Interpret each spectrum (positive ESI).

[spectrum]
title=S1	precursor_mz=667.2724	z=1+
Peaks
m/z 103.0383, Int. 11 <C4H7O3+>
m/z 127.0365, Int. 15
m/z 169.1013, Int. 12 <C13H13+>
m/z 171.1155, Int. 11 <C13H15+>
m/z 185.0948, Int. 11 <C13H13O+>
m/z 195.0940, Int. 15
m/z 197.0990, Int. 17
m/z 199.1097, Int. 18 <C14H15O+>
m/z 213.0943, Int. 23 <C7H17O7+>
m/z 215.1047, Int. 15 <C14H15O2+>
m/z 223.0729, Int. 100 <C15H11O2+>
m/z 224.0762, Int. 14
m/z 225.0899, Int. 45
m/z 227.1034, Int. 57
m/z 228.1051, Int. 11
m/z 229.0844, Int. 22 <C14H13O3+>
m/z 229.1160, Int. 20
m/z 241.0906, Int. 44 <C8H17O8+>
m/z 243.0997, Int. 7 <C15H15O3+>
m/z 255.0999, Int. 8 <C16H15O3+>
m/z 395.2000, Int. 8 <C28H27O2+>
m/z 405.1791, Int. 9
m/z 423.1899, Int. 14
m/z 424.1861, Int. 8
m/z 451.1851, Int. 27
m/z 452.1917, Int. 7
m/z 469.1960, Int. 25 <C30H29O5+>
m/z 470.2056, Int. 8
m/z 569.2523, Int. 13
m/z 603.2518, Int. 9 <C35H39O9+ (loss of CH2O2 + H2O)>
m/z 613.2376, Int. 27 <C36H37O9+ (loss of 3 H2O)>
m/z 614.2333, Int. 10
m/z 631.2478, Int. 57 <C36H39O10+ (loss of 2 H2O)>
m/z 632.2514, Int. 26
m/z 649.2623, Int. 15 <C36H41O11+ (loss of H2O)>
m/z 650.2567, Int. 8
-> Best ion formula, uncertain: C36H43O12+. Retention time: 8.8 min.

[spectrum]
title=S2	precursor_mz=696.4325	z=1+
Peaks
m/z 87.0433, Int. 13 <C4H7O2+>
m/z 89.0600, Int. 100 <C4H9O2+ from *CCOCCO>
m/z 90.0630, Int. 5
m/z 133.0852, Int. 68 <C6H13O3+ from *CCOCCOCCO>
m/z 134.0889, Int. 6
m/z 177.1112, Int. 19 <C8H17O4+ from *CCOCCOCCOCCO>
-> [M+NH4]+ of C30H62O16, probably HO-PEG15-OH, OCCOCCOCCOCCOCCOCCOCCOCCOCCOCCOCCOCCOCCOCCOCCO. Likely class: Organooxygen compounds. Retention time: 9.7 min.
Ranked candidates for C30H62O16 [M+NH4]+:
  HO-PEG15-OH, OCCOCCOCCOCCOCCOCCOCCOCCOCCOCCOCCOCCOCCOCCOCCO 86%
  none of these 14%

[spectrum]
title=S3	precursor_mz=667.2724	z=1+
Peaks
m/z 83.0481, Int. 6 <C5H7O+>
m/z 103.0377, Int. 7 <C4H7O3+>
m/z 109.0252, Int. 6
m/z 127.0372, Int. 7 <C6H7O3+>
m/z 143.0837, Int. 7 <C11H11+>
m/z 157.0990, Int. 10
m/z 169.0994, Int. 14 <C13H13+>
m/z 171.0805, Int. 7 <C12H11O+>
m/z 171.1161, Int. 9 <C13H15+>
m/z 181.1017, Int. 11 <C14H13+>
m/z 183.1169, Int. 8 <C14H15+>
m/z 185.0959, Int. 7 <C13H13O+>
m/z 195.0787, Int. 33 <C14H11O+>
m/z 195.1139, Int. 17
m/z 196.0838, Int. 6
m/z 197.0963, Int. 22 <C14H13O+>
m/z 199.1062, Int. 17
m/z 201.0890, Int. 8 <C13H13O2+>
m/z 209.0957, Int. 7 <C15H13O+>
m/z 211.1000, Int. 6
m/z 213.0891, Int. 30 <C14H13O2+>
m/z 215.1037, Int. 14
m/z 223.0742, Int. 100 <C15H11O2+>
m/z 224.0802, Int. 22
m/z 225.0906, Int. 27
m/z 227.1047, Int. 31 <C15H15O2+>
m/z 228.1157, Int. 6
m/z 229.0975, Int. 12
m/z 241.0892, Int. 24 <C8H17O8+>
m/z 423.1894, Int. 6
m/z 451.1859, Int. 7
m/z 469.1921, Int. 6
m/z 569.2479, Int. 9 <C35H37O7+ (loss of CH6O5)>
m/z 603.2543, Int. 7 <C35H39O9+ (loss of CH2O2 + H2O)>
m/z 631.2521, Int. 8 <C36H39O10+ (loss of 2 H2O)>
m/z 632.2545, Int. 7
-> Best ion formula, uncertain: C36H43O12+. Retention time: 8.8 min.

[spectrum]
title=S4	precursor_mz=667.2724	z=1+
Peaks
m/z 99.0436, Int. 6 <C5H7O2+>
m/z 103.0378, Int. 6 <C4H7O3+>
m/z 143.0833, Int. 7
m/z 157.0998, Int. 11 <C12H13+>
m/z 167.0863, Int. 9
m/z 169.1000, Int. 13 <C13H13+>
m/z 171.1147, Int. 8 <C13H15+>
m/z 181.0970, Int. 6
m/z 183.1154, Int. 9 <C14H15+>
m/z 185.0949, Int. 12 <C13H13O+>
m/z 187.0711, Int. 5
m/z 187.1094, Int. 7 <C13H15O+>
m/z 189.0903, Int. 6 <C12H13O2+>
m/z 195.0813, Int. 27
m/z 196.0848, Int. 6
m/z 197.0940, Int. 11 <C14H13O+>
m/z 199.1088, Int. 17
m/z 201.0896, Int. 5 <C13H13O2+>
m/z 209.0925, Int. 6
m/z 211.0700, Int. 5
m/z 213.0919, Int. 26
m/z 215.1073, Int. 8 <C14H15O2+>
m/z 223.0741, Int. 100 <C15H11O2+>
m/z 224.0782, Int. 14
m/z 225.0872, Int. 28
m/z 227.1049, Int. 32 <C15H15O2+>
m/z 228.1132, Int. 7
m/z 229.0824, Int. 8
m/z 229.1178, Int. 9
m/z 239.0669, Int. 6
m/z 241.0882, Int. 28
m/z 451.1872, Int. 6
m/z 569.2566, Int. 5
m/z 570.2518, Int. 5
m/z 603.2619, Int. 5
m/z 631.2493, Int. 9 <C36H39O10+ (loss of 2 H2O)>
-> Best ion formula, uncertain: C36H43O12+. Retention time: 8.8 min.

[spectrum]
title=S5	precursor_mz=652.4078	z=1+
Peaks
m/z 87.0436, Int. 18 <C4H7O2+>
m/z 89.0596, Int. 100 <C4H9O2+ from *CCOCCO>
m/z 91.0741, Int. 5 <C4H11O2+ from *CCOCCO>
m/z 131.0667, Int. 7
m/z 133.0838, Int. 100
m/z 134.0895, Int. 6
m/z 175.0963, Int. 7 <C8H15O4+>
m/z 177.1116, Int. 48 <C8H17O4+ from *CCOCCOCCOCCO>
m/z 219.1214, Int. 5 <C10H19O5+>
m/z 221.1350, Int. 10
m/z 265.1630, Int. 11 <C12H25O6+ from *CCOCCOCCOCCOCCOCCO>
m/z 309.1859, Int. 7
m/z 441.2672, Int. 4
m/z 635.3820, Int. 46 <C28H59O15+ (loss of NH3)>
m/z 636.3853, Int. 22
m/z 637.3873, Int. 4
m/z 652.4019, Int. 35 <C28H62NO15+ (precursor)>
-> [M+NH4]+ of C28H58O15, probably HO-PEG14-OH, OCCOCCOCCOCCOCCOCCOCCOCCOCCOCCOCCOCCOCCOCCO. Likely class: Organooxygen compounds. Retention time: 8.8 min.
Ranked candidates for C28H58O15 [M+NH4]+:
  HO-PEG14-OH, OCCOCCOCCOCCOCCOCCOCCOCCOCCOCCOCCOCCOCCOCCO 85%
  none of these 15%

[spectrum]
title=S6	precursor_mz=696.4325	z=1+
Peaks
m/z 87.0431, Int. 15 <C4H7O2+>
m/z 89.0598, Int. 83 <C4H9O2+>
m/z 90.0634, Int. 8
m/z 117.0873, Int. 5
m/z 131.0655, Int. 4
m/z 133.0866, Int. 100
m/z 134.0861, Int. 8
m/z 162.0646, Int. 4
m/z 175.0936, Int. 13
m/z 177.1107, Int. 55 <C8H17O4+>
m/z 221.1371, Int. 13 <C10H21O5+>
m/z 222.1447, Int. 5
m/z 265.1639, Int. 5 <C12H25O6+>
m/z 309.1850, Int. 15 <C21H25O2+>
m/z 353.2155, Int. 8 <C16H33O8+>
m/z 397.2293, Int. 8
m/z 399.1469, Int. 5
m/z 437.1713, Int. 4
m/z 455.1754, Int. 5
m/z 473.1797, Int. 5
m/z 501.2122, Int. 7
m/z 511.1564, Int. 5
m/z 529.1850, Int. 6
m/z 592.3705, Int. 5 <C29H54NO11+>
m/z 627.2191, Int. 5
m/z 646.2044, Int. 4
m/z 663.2513, Int. 5
m/z 679.4073, Int. 64 <C30H63O16+ (loss of NH3)>
m/z 679.5605, Int. 5
m/z 680.4111, Int. 26
m/z 681.4193, Int. 9
m/z 696.4348, Int. 66 <C30H66NO16+ (precursor)>
-> The ion is C30H66NO16+. This scan alone may not settle the call. Retention time: 9.7 min.

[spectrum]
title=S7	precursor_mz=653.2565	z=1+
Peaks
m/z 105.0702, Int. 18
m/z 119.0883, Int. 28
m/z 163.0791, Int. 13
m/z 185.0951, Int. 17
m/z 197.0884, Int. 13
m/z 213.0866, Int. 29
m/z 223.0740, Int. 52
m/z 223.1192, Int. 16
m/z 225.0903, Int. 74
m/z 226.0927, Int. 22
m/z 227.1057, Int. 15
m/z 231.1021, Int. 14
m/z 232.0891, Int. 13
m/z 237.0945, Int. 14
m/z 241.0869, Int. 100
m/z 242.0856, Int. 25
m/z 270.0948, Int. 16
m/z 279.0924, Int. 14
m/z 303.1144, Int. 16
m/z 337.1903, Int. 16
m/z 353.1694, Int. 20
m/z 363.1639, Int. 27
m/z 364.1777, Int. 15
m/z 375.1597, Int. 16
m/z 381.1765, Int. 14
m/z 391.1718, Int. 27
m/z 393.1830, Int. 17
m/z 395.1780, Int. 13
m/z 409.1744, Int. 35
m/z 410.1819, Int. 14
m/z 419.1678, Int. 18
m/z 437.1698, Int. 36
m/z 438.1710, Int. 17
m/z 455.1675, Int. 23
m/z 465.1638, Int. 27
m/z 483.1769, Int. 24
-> Low-mass fragments fit 105.0702 C8H9+. Retention time: 9.3 min.

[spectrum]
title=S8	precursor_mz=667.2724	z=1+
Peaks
m/z 99.0430, Int. 5 <C5H7O2+>
m/z 103.0374, Int. 5 <C4H7O3+>
m/z 109.0249, Int. 8
m/z 143.0865, Int. 5
m/z 147.0782, Int. 6
m/z 155.0841, Int. 7 <C12H11+>
m/z 157.1004, Int. 12 <C12H13+>
m/z 167.0833, Int. 6
m/z 169.0985, Int. 20
m/z 171.1082, Int. 11
m/z 181.0955, Int. 9
m/z 183.1161, Int. 8 <C14H15+>
m/z 185.0983, Int. 9
m/z 195.0838, Int. 27 <C7H15O6+>
m/z 197.0957, Int. 14 <C14H13O+>
m/z 199.0726, Int. 9
m/z 199.1078, Int. 10
m/z 209.0955, Int. 9 <C15H13O+>
m/z 213.0897, Int. 31 <C14H13O2+>
m/z 214.0916, Int. 7
m/z 215.1025, Int. 8
m/z 223.0734, Int. 100 <C15H11O2+>
m/z 223.1813, Int. 6
m/z 224.0769, Int. 21
m/z 225.0907, Int. 22
m/z 226.0959, Int. 6
m/z 227.1060, Int. 29 <C15H15O2+>
m/z 228.1055, Int. 11
m/z 229.0826, Int. 8
m/z 229.1155, Int. 6
m/z 241.0882, Int. 33
m/z 243.1029, Int. 7
m/z 423.1837, Int. 6 <C18H31O11+>
m/z 451.1877, Int. 6
m/z 469.1962, Int. 5 <C30H29O5+>
m/z 631.2458, Int. 11 <C36H39O10+ (loss of 2 H2O)>
-> Best ion formula, uncertain: C36H43O12+. Retention time: 8.8 min.

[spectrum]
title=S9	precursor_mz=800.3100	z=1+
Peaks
m/z 119.0835, Int. 8
m/z 169.0985, Int. 9
m/z 211.0772, Int. 10
m/z 213.0916, Int. 14 <C14H13O2+>
m/z 223.0728, Int. 31 <C15H11O2+>
m/z 225.0899, Int. 100
m/z 226.0924, Int. 16
m/z 227.1045, Int. 11 <C15H15O2+>
m/z 241.0841, Int. 39 <C15H13O3+>
m/z 246.1314, Int. 8 <C11H20NO5+>
m/z 265.0844, Int. 8 <C17H13O3+>
m/z 347.1686, Int. 12 <C16H27O8+>
m/z 363.1682, Int. 13 <C19H25NO6+•>
m/z 364.1671, Int. 10 <C26H22NO+>
m/z 373.1529, Int. 10
m/z 375.1574, Int. 9 <C24H23O4+>
m/z 379.1495, Int. 8 <C23H23O5+>
m/z 391.1686, Int. 35 <C28H23O2+>
m/z 392.1751, Int. 13 <C13H30NO12+>
m/z 401.1548, Int. 14
m/z 409.1785, Int. 31 <C28H25O3+>
m/z 410.1727, Int. 10 <C27H24NO3+>
m/z 419.1648, Int. 41
m/z 420.1592, Int. 8 <C28H22NO3+>
m/z 421.1830, Int. 9 <C22H29O8+>
m/z 427.1826, Int. 13 <C20H29NO9+•>
m/z 437.1710, Int. 79 <C29H25O4+>
m/z 438.1794, Int. 17 <C14H32NO14+>
m/z 447.1516, Int. 12 <C22H25NO9+•>
m/z 448.1493, Int. 9
m/z 455.1812, Int. 23 <C29H27O5+>
m/z 465.1662, Int. 34
m/z 466.1776, Int. 17 <C15H32NO15+>
m/z 483.1812, Int. 37
m/z 484.1793, Int. 20 <C22H30NO11+>
m/z 501.1834, Int. 20 <C22H31NO12+•>
-> Best ion formula, uncertain: C40H50NO16+. Retention time: 10.4 min.

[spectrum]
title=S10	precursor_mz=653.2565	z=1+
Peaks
m/z 81.0344, Int. 23
m/z 97.0760, Int. 18
m/z 145.1001, Int. 29 <C11H13+>
m/z 153.0637, Int. 18
m/z 155.0872, Int. 16
m/z 169.1013, Int. 30 <C13H13+>
m/z 183.1013, Int. 16 <C10H15O3+>
m/z 185.0916, Int. 26
m/z 195.0766, Int. 16
m/z 197.0979, Int. 32
m/z 198.1030, Int. 21 <C14H14O+•>
m/z 211.0789, Int. 28 <C7H15O7+>
m/z 213.0886, Int. 33 <C14H13O2+>
m/z 223.0719, Int. 100
m/z 225.0888, Int. 59
m/z 237.0962, Int. 17 <C9H17O7+>
m/z 241.0829, Int. 91 <C15H13O3+>
m/z 242.0899, Int. 17
m/z 245.0920, Int. 16
m/z 247.1059, Int. 26
m/z 283.1149, Int. 26 <C14H19O6+>
m/z 293.1220, Int. 18 <C12H21O8+>
m/z 307.1476, Int. 18 <C24H19+>
m/z 323.1360, Int. 18
m/z 330.1167, Int. 20
m/z 332.1498, Int. 31
m/z 335.1447, Int. 23 <C18H23O6+>
m/z 337.1449, Int. 22 <C14H25O9+>
m/z 347.1511, Int. 18 <C12H27O11+>
m/z 351.1526, Int. 19
m/z 352.1781, Int. 18 <C26H24O+•>
m/z 353.1497, Int. 21 <C25H21O2+>
m/z 363.1648, Int. 25 <C16H27O9+>
m/z 365.1842, Int. 27
m/z 393.1847, Int. 21 <C28H25O2+>
m/z 419.1517, Int. 18 <C18H27O11+>
-> Best ion formula, uncertain: C35H41O12+. Retention time: 9.3 min.

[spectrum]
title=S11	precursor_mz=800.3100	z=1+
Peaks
m/z 223.0692, Int. 16
m/z 225.0901, Int. 100
m/z 241.0864, Int. 30 <C15H13O3+>
m/z 242.0824, Int. 13
m/z 359.1180, Int. 10 <C12H23O12+>
m/z 363.1736, Int. 11 <C27H23O+>
m/z 391.1673, Int. 24 <C28H23O2+>
m/z 393.1834, Int. 10 <C28H25O2+>
m/z 409.1762, Int. 23 <C28H25O3+>
m/z 410.1755, Int. 10
m/z 419.1586, Int. 32
m/z 427.1913, Int. 13
m/z 437.1705, Int. 86 <C29H25O4+>
m/z 438.1772, Int. 25
m/z 447.1625, Int. 26 <C23H27O9+>
m/z 451.1891, Int. 9 <C30H27O4+>
m/z 453.1724, Int. 9 <C22H29O10+>
m/z 455.1813, Int. 35 <C29H27O5+>
m/z 456.2011, Int. 9 <C25H30NO7+>
m/z 459.1905, Int. 9
m/z 465.1648, Int. 68
m/z 466.1765, Int. 18 <C15H32NO15+>
m/z 483.1757, Int. 90 <C30H27O6+>
m/z 484.1815, Int. 30
m/z 497.1833, Int. 11 <C20H33O14+>
m/z 501.1895, Int. 75 <C30H29O7+>
m/z 502.1923, Int. 20
m/z 515.1994, Int. 14 <C23H33NO12+•>
m/z 599.2023, Int. 27
m/z 601.2202, Int. 13 <C31H37O12+>
m/z 602.2454, Int. 9 <C27H40NO14+>
m/z 617.2073, Int. 21
m/z 618.1962, Int. 10 <C26H36NO16+>
m/z 747.2356, Int. 9
m/z 765.2663, Int. 30 <C40H45O15+ (loss of H2O + NH3)>
m/z 766.2839, Int. 17 <C40H46O15+•>
-> Best ion formula, uncertain: C40H50NO16+. Retention time: 10.4 min.

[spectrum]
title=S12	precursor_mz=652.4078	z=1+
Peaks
m/z 87.0441, Int. 15 <C4H7O2+>
m/z 89.0592, Int. 100 <C4H9O2+ from *CCOCCO>
m/z 90.0617, Int. 4
m/z 133.0855, Int. 31 <C6H13O3+ from *CCOCCOCCO>
-> [M+NH4]+ of C28H58O15, probably HO-PEG14-OH, OCCOCCOCCOCCOCCOCCOCCOCCOCCOCCOCCOCCOCCOCCO. Likely class: Organooxygen compounds. Retention time: 8.9 min.
Ranked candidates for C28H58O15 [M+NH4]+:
  HO-PEG14-OH, OCCOCCOCCOCCOCCOCCOCCOCCOCCOCCOCCOCCOCCOCCO 82%
  none of these 18%

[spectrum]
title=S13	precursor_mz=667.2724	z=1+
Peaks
m/z 127.0380, Int. 9 <C6H7O3+>
m/z 171.1138, Int. 10
m/z 199.1083, Int. 16
m/z 213.0876, Int. 19
m/z 215.1038, Int. 15
m/z 223.0766, Int. 40
m/z 225.0896, Int. 39
m/z 227.1039, Int. 53 <C15H15O2+>
m/z 228.1076, Int. 11
m/z 229.1071, Int. 23 <C11H17O5+>
m/z 230.1208, Int. 7
m/z 239.0597, Int. 6
m/z 241.0859, Int. 53 <C15H13O3+>
m/z 242.0910, Int. 13
m/z 243.0961, Int. 13
m/z 243.1227, Int. 9 <C12H19O5+>
m/z 255.1023, Int. 8 <C16H15O3+>
m/z 405.1867, Int. 8 <C22H29O7+>
m/z 423.1913, Int. 14 <C29H27O3+>
m/z 424.1889, Int. 6
m/z 441.2062, Int. 17
m/z 451.1872, Int. 41
m/z 452.1910, Int. 14
m/z 469.1986, Int. 98 <C30H29O5+>
m/z 470.2001, Int. 27
m/z 487.2117, Int. 17 <C30H31O6+>
m/z 595.2325, Int. 7 <C36H35O8+ (loss of H8O4)>
m/z 613.2424, Int. 27 <C36H37O9+ (loss of 3 H2O)>
m/z 614.2446, Int. 14 <C36H38O9+•>
m/z 631.2493, Int. 100 <C36H39O10+ (loss of 2 H2O)>
m/z 632.2496, Int. 48
m/z 633.2515, Int. 8
m/z 649.2605, Int. 85 <C36H41O11+ (loss of H2O)>
m/z 650.2663, Int. 36
m/z 651.2767, Int. 6
m/z 667.2744, Int. 7 <C36H43O12+ (precursor)>
-> Best ion formula, uncertain: C36H43O12+. Retention time: 8.8 min.

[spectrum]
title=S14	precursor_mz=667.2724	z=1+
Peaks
m/z 103.0384, Int. 9 <C4H7O3+>
m/z 127.0361, Int. 11
m/z 157.1017, Int. 14 <C12H13+>
m/z 169.0957, Int. 14
m/z 171.1143, Int. 11
m/z 183.1125, Int. 8
m/z 185.0940, Int. 13 <C13H13O+>
m/z 195.0768, Int. 15
m/z 195.1120, Int. 9
m/z 197.0972, Int. 18
m/z 199.1104, Int. 18 <C14H15O+>
m/z 211.0766, Int. 8
m/z 213.0891, Int. 31 <C14H13O2+>
m/z 215.1040, Int. 14 <C14H15O2+>
m/z 223.0738, Int. 100 <C15H11O2+>
m/z 224.0770, Int. 16
m/z 225.0880, Int. 40
m/z 227.1061, Int. 54 <C15H15O2+>
m/z 229.1136, Int. 23
m/z 237.0923, Int. 9
m/z 239.0656, Int. 9
m/z 239.1041, Int. 11 <C16H15O2+>
m/z 241.0898, Int. 39 <C8H17O8+>
m/z 242.0850, Int. 7
m/z 243.1000, Int. 10 <C15H15O3+>
m/z 255.0981, Int. 7
m/z 395.1954, Int. 9 <C28H27O2+>
m/z 423.1913, Int. 26 <C29H27O3+>
m/z 441.1993, Int. 9
m/z 451.1895, Int. 18
m/z 469.1958, Int. 23 <C30H29O5+>
m/z 569.2469, Int. 13 <C35H37O7+ (loss of CH6O5)>
m/z 613.2360, Int. 20 <C36H37O9+ (loss of 3 H2O)>
m/z 631.2505, Int. 67 <C36H39O10+ (loss of 2 H2O)>
m/z 632.2593, Int. 20 <C36H40O10+•>
m/z 649.2587, Int. 15 <C36H41O11+ (loss of H2O)>
-> Best ion formula, uncertain: C36H43O12+. Retention time: 8.8 min.

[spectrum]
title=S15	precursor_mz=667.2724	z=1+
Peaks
m/z 119.0850, Int. 7 <C9H11+>
m/z 127.0367, Int. 14
m/z 145.0540, Int. 7
m/z 169.1019, Int. 8
m/z 171.1178, Int. 8
m/z 197.0968, Int. 11
m/z 199.1079, Int. 11
m/z 213.0888, Int. 18 <C14H13O2+>
m/z 215.1041, Int. 16 <C14H15O2+>
m/z 223.0731, Int. 56 <C15H11O2+>
m/z 225.0886, Int. 27
m/z 227.1038, Int. 54 <C15H15O2+>
m/z 228.1076, Int. 11
m/z 229.0798, Int. 12
m/z 229.1189, Int. 16
m/z 239.0658, Int. 8
m/z 241.0871, Int. 47
m/z 243.1061, Int. 8 <C8H19O8+>
m/z 255.0989, Int. 9 <C16H15O3+>
m/z 395.1936, Int. 8
m/z 423.1928, Int. 24 <C29H27O3+>
m/z 441.2023, Int. 13 <C29H29O4+>
m/z 451.1849, Int. 37
m/z 452.1920, Int. 15
m/z 469.1993, Int. 87 <C30H29O5+>
m/z 470.2009, Int. 23
m/z 471.2116, Int. 7 <C30H31O5+>
m/z 487.2010, Int. 10
m/z 613.2399, Int. 28 <C36H37O9+ (loss of 3 H2O)>
m/z 614.2419, Int. 11
m/z 631.2477, Int. 100 <C36H39O10+ (loss of 2 H2O)>
m/z 632.2509, Int. 32
m/z 633.2551, Int. 7
m/z 649.2601, Int. 79 <C36H41O11+ (loss of H2O)>
m/z 650.2626, Int. 33
m/z 651.2744, Int. 7
-> Best ion formula, uncertain: C36H43O12+. Retention time: 8.8 min.

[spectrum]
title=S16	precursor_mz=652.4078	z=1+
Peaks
m/z 87.0433, Int. 16 <C4H7O2+>
m/z 89.0595, Int. 100 <C4H9O2+ from *CCOCCO>
m/z 133.0853, Int. 31 <C6H13O3+ from *CCOCCOCCO>
-> [M+NH4]+ of C28H58O15, probably HO-PEG14-OH, OCCOCCOCCOCCOCCOCCOCCOCCOCCOCCOCCOCCOCCOCCO. Likely class: Organooxygen compounds. Retention time: 8.9 min.
Ranked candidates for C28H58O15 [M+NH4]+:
  HO-PEG14-OH, OCCOCCOCCOCCOCCOCCOCCOCCOCCOCCOCCOCCOCCOCCO 82%
  none of these 18%

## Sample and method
Organism: Sarcandra hainanensis
Acquired on: 6520B Q-TOF LC/MS
Material: plant extract
Study: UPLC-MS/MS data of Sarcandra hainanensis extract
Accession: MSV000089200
